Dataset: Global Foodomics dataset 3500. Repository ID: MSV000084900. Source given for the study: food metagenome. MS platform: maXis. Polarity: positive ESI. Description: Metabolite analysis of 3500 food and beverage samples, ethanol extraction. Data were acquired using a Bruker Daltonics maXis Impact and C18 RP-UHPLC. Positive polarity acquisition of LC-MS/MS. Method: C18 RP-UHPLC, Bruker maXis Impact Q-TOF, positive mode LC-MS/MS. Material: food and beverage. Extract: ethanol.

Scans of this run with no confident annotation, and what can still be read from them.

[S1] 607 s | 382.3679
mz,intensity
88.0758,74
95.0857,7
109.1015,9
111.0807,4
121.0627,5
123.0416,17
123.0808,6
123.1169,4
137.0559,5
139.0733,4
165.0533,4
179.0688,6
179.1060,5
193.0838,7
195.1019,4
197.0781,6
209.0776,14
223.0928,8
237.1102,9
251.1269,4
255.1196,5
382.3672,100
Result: Tentative composition C24H48NO2+. A better scan would help confirm this. Confidence 0.82.
Peaks: 88.0758 C4H10NO+; 95.0857 C7H11+; 109.1015 C8H13+; 111.0807 C7H11O+; 123.1169 C9H15+; 382.3672 precursor

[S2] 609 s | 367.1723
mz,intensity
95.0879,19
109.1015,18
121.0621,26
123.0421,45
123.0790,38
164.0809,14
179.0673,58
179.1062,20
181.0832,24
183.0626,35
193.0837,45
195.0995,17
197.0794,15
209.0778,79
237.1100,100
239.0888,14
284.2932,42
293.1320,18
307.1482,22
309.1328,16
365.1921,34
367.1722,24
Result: Tentative composition C17H28NaO7+. This spectrum alone may not be enough to confirm it. Confidence 0.68.
Peaks: 109.1015 C8H13+; 121.0621 C6H10NaO+; 179.1062 C11H15O2+ (C6H13NaO5 lost); 183.0626 C7H12NaO4+ (C10H16O3 lost); 239.0888 C10H16NaO5+ (C7H12O2 lost); 367.1722 precursor

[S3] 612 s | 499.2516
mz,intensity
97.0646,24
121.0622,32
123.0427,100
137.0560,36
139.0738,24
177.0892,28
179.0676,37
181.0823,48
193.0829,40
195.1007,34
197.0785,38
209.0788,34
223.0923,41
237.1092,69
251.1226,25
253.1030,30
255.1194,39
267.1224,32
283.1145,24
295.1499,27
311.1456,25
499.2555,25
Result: Small ions: 97.0646 C6H9O+.

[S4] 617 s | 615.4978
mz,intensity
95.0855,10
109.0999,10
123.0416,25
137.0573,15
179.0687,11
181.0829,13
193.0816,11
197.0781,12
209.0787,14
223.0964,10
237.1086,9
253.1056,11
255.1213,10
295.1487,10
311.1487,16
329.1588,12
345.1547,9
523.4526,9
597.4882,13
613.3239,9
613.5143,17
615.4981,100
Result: Tentative composition C39H67O5+. A better scan would help confirm this.

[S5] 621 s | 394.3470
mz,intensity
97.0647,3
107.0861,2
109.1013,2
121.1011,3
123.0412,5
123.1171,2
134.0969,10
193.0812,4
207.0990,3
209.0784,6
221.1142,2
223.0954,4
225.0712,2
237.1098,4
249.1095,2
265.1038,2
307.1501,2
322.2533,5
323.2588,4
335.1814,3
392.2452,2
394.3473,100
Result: [M+H]+ of C28H43N, probably DODPA, CC(C)(C)CC(C)(C)c1ccc(Nc2ccc(C(C)(C)CC(C)(C)C)cc2)cc1.

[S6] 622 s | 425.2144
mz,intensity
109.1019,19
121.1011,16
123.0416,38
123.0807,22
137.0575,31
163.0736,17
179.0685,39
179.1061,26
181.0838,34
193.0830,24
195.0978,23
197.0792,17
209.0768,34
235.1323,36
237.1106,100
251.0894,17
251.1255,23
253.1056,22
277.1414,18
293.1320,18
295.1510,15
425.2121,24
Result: C20H34NaO8+; most likely C20H34O8 as [M+Na]+. No structure assigned. Confidence 0.88.
Peaks: 109.1019 C8H13+; 121.1011 C9H13+; 163.0736 C8H12NaO2+; 179.1061 C11H15O2+; 235.1323 C14H19O3+ (C6H15NaO5 lost); 251.0894 C11H16NaO5+ (C9H18O3 lost); 251.1255 C12H20NaO4+ (C8H14O4 lost); 277.1414 C14H22NaO4+ (C6H12O4 lost); 295.1510 C14H24NaO5+ (C6H10O3 lost)

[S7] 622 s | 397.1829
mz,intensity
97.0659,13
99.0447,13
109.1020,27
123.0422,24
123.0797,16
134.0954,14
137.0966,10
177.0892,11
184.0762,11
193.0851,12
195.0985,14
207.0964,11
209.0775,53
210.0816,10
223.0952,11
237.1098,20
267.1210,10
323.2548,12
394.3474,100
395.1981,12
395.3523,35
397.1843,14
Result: The ion is C18H30NaO8+. A better scan would help confirm this.

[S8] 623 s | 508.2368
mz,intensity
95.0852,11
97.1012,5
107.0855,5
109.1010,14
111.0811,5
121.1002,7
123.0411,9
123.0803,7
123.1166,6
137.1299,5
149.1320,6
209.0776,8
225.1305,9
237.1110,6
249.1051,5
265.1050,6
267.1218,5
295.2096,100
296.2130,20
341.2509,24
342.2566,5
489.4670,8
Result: Small ions: 149.1320 C11H17+, 123.1166 C9H15+, 109.1010 C8H13+, 95.0852 C7H11+.
